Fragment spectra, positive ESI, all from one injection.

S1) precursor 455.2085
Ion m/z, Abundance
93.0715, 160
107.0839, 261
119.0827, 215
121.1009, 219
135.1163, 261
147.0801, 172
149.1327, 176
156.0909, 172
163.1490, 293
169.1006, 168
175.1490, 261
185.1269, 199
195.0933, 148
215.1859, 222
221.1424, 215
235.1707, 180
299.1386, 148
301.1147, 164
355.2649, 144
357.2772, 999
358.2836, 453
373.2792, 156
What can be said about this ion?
Low-mass fragments fit 169.1006 C13H13+, 135.1163 C10H15+, 121.1009 C9H13+. No formula scored well. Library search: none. Elutes at 3.3 min.

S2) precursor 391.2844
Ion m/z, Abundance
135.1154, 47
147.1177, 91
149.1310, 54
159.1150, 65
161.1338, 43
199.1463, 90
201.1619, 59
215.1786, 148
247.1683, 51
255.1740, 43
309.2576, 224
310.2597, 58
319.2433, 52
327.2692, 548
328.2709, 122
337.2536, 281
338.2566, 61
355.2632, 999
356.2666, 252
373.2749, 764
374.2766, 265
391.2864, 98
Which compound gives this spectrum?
Tentative composition C24H39O4+. This scan alone may not settle the call. Elutes at 3.7 min.

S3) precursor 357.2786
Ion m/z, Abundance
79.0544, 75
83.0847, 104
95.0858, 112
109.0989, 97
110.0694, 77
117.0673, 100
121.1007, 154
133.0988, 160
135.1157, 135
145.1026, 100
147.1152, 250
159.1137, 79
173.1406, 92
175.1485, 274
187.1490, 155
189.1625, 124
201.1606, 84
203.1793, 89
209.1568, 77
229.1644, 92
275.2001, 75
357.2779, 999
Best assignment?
Composition C24H37O2+; not identified further. Elutes at 3.6 min.

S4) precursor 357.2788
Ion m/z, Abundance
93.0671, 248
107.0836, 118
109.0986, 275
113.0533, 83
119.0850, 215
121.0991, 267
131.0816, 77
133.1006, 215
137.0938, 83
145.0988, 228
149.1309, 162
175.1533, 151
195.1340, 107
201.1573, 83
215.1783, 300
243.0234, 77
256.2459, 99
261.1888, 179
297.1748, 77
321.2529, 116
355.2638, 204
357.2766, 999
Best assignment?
Tentative composition C24H37O2+. Elutes at 3.8 min.

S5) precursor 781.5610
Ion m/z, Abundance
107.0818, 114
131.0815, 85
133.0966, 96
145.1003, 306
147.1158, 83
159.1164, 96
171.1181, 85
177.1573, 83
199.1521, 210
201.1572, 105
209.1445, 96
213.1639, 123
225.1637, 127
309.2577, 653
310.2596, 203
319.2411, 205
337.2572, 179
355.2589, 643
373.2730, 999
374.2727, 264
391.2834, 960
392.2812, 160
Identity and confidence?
Composition C48H77O8+; not identified further. This scan alone may not settle the call. Elutes at 3.9 min.

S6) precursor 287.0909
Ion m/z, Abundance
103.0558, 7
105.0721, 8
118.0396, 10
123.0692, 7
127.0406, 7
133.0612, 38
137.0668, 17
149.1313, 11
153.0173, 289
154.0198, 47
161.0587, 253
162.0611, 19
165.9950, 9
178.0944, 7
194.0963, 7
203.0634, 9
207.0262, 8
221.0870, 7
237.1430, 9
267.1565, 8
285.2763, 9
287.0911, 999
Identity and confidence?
[M+H]+ of C16H14O5; a weak lead is isosakuranetin, COc1ccc(C2CC(=O)c3c(O)cc(O)cc3O2)cc1 or something close to it. This scan alone may not settle the call. (p = 0.64). Elutes at 3.5 min.
Peaks: 153.0173 C7H5O4+; 161.0587 C10H9O2+; 287.0911 C16H15O5+ (precursor)
Ranked candidates for C16H14O5 [M+H]+: isosakuranetin, COc1ccc(C2CC(=O)c3c(O)cc(O)cc3O2)cc1 32%; COc1cccc(C2CC(=O)c3c(O)cc(O)cc3O2)c1 19%; 5,7-dihydroxy-2-(2-methoxyphenyl)-2,3-dihydrochromen-4-one, COc1ccccc1C1CC(=O)c2c(O)cc(O)cc2O1 3%; none of these 46%

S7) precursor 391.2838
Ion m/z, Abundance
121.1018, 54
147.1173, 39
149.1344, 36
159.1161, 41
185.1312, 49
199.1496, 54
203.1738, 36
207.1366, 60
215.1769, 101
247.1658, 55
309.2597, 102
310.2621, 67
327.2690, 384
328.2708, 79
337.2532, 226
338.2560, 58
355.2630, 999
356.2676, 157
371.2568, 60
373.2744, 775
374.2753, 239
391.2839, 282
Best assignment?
Composition C24H39O4+; not identified further. This scan alone may not settle the call. Elutes at 3.8 min.

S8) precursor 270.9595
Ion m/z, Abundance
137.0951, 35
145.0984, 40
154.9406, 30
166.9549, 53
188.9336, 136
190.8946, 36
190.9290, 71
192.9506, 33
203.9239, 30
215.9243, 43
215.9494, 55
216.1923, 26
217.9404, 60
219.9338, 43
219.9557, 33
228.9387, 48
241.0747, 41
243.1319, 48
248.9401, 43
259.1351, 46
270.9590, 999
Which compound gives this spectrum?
Reads as inorganic or metal-containing ion. (p = 0.65). Elutes at 3.4 min.

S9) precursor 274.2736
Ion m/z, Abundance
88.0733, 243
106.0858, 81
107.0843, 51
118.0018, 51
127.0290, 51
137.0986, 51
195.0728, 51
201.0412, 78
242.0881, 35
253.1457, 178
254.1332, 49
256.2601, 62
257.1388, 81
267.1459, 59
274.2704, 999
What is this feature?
Low-mass fragments fit 106.0858 C4H12NO2+. No formula scored well. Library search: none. Elutes at 3.6 min.

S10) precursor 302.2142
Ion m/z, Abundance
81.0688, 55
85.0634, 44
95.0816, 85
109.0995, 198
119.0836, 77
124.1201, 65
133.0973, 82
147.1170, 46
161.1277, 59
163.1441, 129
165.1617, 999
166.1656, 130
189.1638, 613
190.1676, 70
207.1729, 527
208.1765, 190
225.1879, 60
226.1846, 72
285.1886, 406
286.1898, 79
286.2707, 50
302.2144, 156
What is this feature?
Low-mass fragments fit 161.1277 C7H17N2O2+, 81.0688 C6H9+. No formula scored well. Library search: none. Elutes at 3.7 min.

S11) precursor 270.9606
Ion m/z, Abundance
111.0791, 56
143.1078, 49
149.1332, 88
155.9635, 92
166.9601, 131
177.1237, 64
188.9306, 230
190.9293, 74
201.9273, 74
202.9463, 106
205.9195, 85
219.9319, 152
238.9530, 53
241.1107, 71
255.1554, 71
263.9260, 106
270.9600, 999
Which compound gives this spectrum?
Reads as inorganic or metal-containing ion. (p = 0.65). Elutes at 3.4 min.

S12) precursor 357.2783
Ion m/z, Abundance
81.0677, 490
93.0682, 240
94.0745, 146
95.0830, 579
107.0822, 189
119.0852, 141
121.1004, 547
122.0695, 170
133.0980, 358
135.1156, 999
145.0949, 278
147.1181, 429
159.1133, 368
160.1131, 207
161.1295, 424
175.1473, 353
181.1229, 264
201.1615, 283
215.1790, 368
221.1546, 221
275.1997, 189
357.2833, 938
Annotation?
Low-mass fragments fit 135.1156 C10H15+, 121.1004 C9H13+, 119.0852 C9H11+. No formula scored well. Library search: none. Elutes at 3.6 min.

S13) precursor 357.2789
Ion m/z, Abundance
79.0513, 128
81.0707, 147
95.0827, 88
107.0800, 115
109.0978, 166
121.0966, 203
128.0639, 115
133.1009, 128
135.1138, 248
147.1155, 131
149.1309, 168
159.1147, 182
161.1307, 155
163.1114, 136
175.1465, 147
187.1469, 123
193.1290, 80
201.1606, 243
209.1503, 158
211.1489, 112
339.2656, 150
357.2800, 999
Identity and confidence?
Low-mass fragments fit 149.1309 C11H17+, 147.1155 C11H15+, 133.1009 C10H13+, 121.0966 C4H13N2O2+. No formula scored well. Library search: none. Elutes at 3.8 min.

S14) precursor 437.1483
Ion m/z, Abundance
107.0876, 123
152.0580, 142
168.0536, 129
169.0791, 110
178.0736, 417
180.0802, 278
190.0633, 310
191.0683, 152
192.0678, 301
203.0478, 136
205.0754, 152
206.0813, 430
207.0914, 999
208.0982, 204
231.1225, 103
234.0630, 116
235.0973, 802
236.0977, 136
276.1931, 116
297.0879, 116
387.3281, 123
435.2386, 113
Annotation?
Likely Losartan carboxylic acid, CCCCc1nc(Cl)c(C(=O)O)n1Cc1ccc(-c2ccccc2-c2nn[nH]n2)cc1 (C22H21ClN6O2, [M+H]+). (p = 0.84). Elutes at 3.5 min.
Peaks: 152.0580 C4H11ClN3O+; 168.0536 C10H6N3+; 178.0736 C6H13ClN3O+; 180.0802 C13H10N+; 190.0633 C14H8N+; 205.0754 C14H9N2+; 207.0914 C13H16Cl+; 208.0982 C14H12N2+•; 231.1225 C12H15N4O+; 297.0879 C16H14ClN4+
Ranked candidates for C22H21ClN6O2 [M+H]+: Losartan carboxylic acid, CCCCc1nc(Cl)c(C(=O)O)n1Cc1ccc(-c2ccccc2-c2nn[nH]n2)cc1 84%; none of these 16%

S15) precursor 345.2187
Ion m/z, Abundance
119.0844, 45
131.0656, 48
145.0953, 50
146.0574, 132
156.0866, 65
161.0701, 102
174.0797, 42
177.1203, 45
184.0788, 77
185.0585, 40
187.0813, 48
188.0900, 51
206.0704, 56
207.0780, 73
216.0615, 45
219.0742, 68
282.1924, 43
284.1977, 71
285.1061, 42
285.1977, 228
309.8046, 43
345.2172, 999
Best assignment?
Low-mass fragments fit 119.0844 C9H11+. No formula scored well. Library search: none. Elutes at 3.6 min.

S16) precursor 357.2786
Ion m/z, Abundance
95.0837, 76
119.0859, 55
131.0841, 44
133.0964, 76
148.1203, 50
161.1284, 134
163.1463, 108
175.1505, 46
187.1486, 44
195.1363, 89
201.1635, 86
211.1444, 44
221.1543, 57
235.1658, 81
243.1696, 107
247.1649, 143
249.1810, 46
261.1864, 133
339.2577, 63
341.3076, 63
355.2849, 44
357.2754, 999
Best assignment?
Composition C24H37O2+; not identified further. Elutes at 3.3 min.

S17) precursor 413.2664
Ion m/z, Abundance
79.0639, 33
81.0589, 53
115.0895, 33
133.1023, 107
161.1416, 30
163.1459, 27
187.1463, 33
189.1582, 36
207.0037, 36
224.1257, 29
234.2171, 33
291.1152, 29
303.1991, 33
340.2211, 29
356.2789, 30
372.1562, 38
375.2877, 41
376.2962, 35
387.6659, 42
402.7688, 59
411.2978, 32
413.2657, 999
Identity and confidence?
Tentative composition C24H38NaO4+. This scan alone may not settle the call. Elutes at 3.7 min.

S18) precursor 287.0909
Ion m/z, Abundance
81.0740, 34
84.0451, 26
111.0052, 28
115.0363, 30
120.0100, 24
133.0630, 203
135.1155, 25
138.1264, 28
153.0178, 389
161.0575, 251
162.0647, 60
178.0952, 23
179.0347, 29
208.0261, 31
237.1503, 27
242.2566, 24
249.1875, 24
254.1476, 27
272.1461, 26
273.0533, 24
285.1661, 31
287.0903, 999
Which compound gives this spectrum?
[M+H]+ of C16H14O5; a weak lead is isosakuranetin, COc1ccc(C2CC(=O)c3c(O)cc(O)cc3O2)cc1 or something close to it. (p = 0.58). Elutes at 3.6 min.
Peaks: 133.0630 C9H9O+; 153.0178 C7H5O4+; 287.0903 C16H15O5+ (precursor)
Ranked candidates for C16H14O5 [M+H]+: isosakuranetin, COc1ccc(C2CC(=O)c3c(O)cc(O)cc3O2)cc1 11%; COc1cccc(C2CC(=O)c3c(O)cc(O)cc3O2)c1 10%; Methyl-naringenin, CC1(c2ccc(O)cc2)CC(=O)c2c(O)cc(O)cc2O1 4%; none of these 75%

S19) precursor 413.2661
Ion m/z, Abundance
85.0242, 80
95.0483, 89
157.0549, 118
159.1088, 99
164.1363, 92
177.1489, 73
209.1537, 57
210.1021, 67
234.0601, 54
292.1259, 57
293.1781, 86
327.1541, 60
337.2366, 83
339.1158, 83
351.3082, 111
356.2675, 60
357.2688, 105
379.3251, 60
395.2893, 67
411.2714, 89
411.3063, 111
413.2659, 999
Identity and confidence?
Tentative composition C24H38NaO4+. This scan alone may not settle the call. Elutes at 3.8 min.

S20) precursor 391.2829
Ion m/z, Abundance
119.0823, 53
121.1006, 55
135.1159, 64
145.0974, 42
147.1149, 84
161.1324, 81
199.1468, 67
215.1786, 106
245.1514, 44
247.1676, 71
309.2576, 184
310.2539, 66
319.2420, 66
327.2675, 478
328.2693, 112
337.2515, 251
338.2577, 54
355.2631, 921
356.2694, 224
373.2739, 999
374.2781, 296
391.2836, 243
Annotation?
Composition C24H39O4+; not identified further. This scan alone may not settle the call. Elutes at 3.7 min.

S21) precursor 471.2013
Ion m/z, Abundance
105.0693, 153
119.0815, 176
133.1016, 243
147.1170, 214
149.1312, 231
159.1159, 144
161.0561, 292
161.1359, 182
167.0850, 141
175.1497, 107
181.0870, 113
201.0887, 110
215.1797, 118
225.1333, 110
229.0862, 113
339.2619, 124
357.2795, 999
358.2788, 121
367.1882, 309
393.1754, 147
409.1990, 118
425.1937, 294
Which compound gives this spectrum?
Composition C26H31O8+; not identified further. This scan alone may not settle the call. Elutes at 3.4 min.

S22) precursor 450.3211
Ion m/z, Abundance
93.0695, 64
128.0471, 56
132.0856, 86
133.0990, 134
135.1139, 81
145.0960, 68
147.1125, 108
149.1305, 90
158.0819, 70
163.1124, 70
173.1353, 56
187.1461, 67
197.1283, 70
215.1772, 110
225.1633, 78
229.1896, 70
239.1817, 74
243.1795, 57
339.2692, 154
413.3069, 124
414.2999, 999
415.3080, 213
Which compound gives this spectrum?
Composition C26H44NO5+; not identified further. Elutes at 3.6 min.

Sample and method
Sample origin: Homo sapiens
Acquired on: maXis
Material: feces
Method: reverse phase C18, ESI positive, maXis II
Extract: methanol-water (1:1)
Clinical group: liver cirrhosis
Data set: twin study
Tags: fecal, NAFLD, twins
